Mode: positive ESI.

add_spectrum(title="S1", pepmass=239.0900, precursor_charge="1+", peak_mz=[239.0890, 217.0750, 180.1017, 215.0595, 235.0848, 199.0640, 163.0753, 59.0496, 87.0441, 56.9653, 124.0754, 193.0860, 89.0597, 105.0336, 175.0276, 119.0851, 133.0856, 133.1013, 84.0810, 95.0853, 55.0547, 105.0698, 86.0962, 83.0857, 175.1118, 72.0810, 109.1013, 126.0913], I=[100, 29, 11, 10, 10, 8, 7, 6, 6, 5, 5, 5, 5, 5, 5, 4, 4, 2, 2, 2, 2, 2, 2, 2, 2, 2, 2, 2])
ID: Ion formula probably C10H16NaO5+. A better scan would help confirm this. Observed at 2.3 min.

add_spectrum(title="S2", pepmass=217.1068, precursor_charge="1+", peak_mz=[173.0810, 155.0703, 111.0441, 217.1068, 129.0547, 181.0860, 101.0598, 153.0910, 83.0493, 199.0963, 89.0598, 107.0855, 55.0547, 174.0843, 156.0732, 129.0699, 194.9435, 93.0699, 111.0804, 112.0472, 182.0895, 84.0809, 127.0755, 83.0857, 125.0961, 56.9653, 124.0754, 81.0699], I=[100, 97, 91, 87, 30, 28, 26, 21, 18, 17, 17, 17, 10, 8, 8, 6, 6, 6, 5, 5, 5, 5, 5, 5, 5, 4, 4, 4], label=["C8H13O4+ (C2H4O lost)", "C8H11O3+ (C2H6O2 lost)", "C6H7O2+ (C4H10O3 lost)", "C10H17O5+ (precursor)", "C6H9O3+ (C4H8O2 lost)", "C10H13O3+ (2 H2O lost)", "C5H9O2+ (C5H8O3 lost)", "C9H13O2+ (CH2O2 + H2O lost)", "C5H7O+ (C5H10O4 lost)", "C10H15O4+ (H2O lost)", "C4H9O2+ (C6H8O3 lost)", "C8H11+ (C2H6O5 lost)", "C4H7+ (C6H10O5 lost)", "", "", "", "", "C7H9+ (C3H8O5 lost)", "C7H11O+ (C3H6O4 lost)", "", "", "", "C7H11O2+ (C3H6O3 lost)", "C6H11+ (C4H6O5 lost)", "C8H13O+ (C2H4O4 lost)", "", "", "C6H9+ (C4H8O5 lost)"])
ID: Tentatively Lactone G (AA-DEG), O=C1CCCCC(=O)OCCOCCO1 or a related isomer (C10H16O5, [M+H]+). (p = 0.60). Observed at 2.4 min.
Ranked candidates for C10H16O5 [M+H]+: 0.48 Lactone G (AA-DEG), O=C1CCCCC(=O)OCCOCCO1 | 0.52 something else

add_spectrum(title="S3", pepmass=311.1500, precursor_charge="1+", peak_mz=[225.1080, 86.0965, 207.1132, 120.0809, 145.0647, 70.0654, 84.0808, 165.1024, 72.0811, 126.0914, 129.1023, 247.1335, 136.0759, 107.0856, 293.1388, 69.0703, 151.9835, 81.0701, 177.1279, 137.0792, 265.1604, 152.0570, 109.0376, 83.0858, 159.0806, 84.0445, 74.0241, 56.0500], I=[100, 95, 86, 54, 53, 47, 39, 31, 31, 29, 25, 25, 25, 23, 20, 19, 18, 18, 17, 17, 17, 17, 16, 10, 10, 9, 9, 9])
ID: Losses from the precursor: H2O to 293.1388, CH2O2 + H2O to 247.1335. By mass alone: 120.0809 C8H10N+, 107.0856 C8H11+, 86.0965 C5H12N+, 84.0808 C5H10N+, 84.0445 C4H6NO+, 83.0858 C6H11+, 81.0701 C6H9+, 74.0241 C2H4NO2+, 72.0811 C4H10N+, 70.0654 C4H8N+, 69.0703 C5H9+, 56.0500 C3H6N+. Possible markers: 120.0809 (phenylalanine immonium), 86.0965 (leucine or isoleucine immonium), 84.0808 (lysine or pipecolate immonium). Observed at 2.3 min.

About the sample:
Sample origin: Rattus norvegicus
Instrument: Q Exactive
Preparation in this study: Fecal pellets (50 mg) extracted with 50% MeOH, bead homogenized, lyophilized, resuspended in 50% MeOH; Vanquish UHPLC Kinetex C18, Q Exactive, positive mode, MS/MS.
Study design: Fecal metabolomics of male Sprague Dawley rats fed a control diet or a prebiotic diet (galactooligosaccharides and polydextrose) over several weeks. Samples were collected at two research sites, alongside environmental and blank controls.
Material: feces
Project: ONR RatStudy
